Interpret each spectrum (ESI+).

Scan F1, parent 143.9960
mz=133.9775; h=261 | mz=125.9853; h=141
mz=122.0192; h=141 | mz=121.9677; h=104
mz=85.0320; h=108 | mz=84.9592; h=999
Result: Reads as inorganic or metal-containing ion. RT = 1.1 min

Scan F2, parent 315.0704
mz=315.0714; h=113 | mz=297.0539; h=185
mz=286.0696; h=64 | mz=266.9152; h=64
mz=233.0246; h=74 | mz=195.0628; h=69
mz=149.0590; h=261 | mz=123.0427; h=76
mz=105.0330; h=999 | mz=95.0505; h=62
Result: Ion formula probably C13H15O9+. RT = 1.2 min.
Fragment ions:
  105.0330 = C7H5O+
  123.0427 = C7H7O2+
  149.0590 = C9H9O2+
  315.0714 = precursor

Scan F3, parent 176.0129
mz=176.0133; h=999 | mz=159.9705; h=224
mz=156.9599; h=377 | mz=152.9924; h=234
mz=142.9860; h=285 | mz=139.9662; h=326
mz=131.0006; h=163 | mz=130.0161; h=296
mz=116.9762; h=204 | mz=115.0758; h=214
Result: Reads as inorganic or metal-containing ion. RT = 1.1 min

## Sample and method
Species: Citrus sinensis
Acquired on: maXis 4G
Preparation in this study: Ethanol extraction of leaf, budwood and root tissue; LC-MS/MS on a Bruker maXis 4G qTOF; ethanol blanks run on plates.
Setting: orchard grove
Disease rating: 2.5
Extract: ethanol
Strain: Ruby Red scion
Genotype: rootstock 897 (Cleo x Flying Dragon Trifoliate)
Material: Leaf
Study: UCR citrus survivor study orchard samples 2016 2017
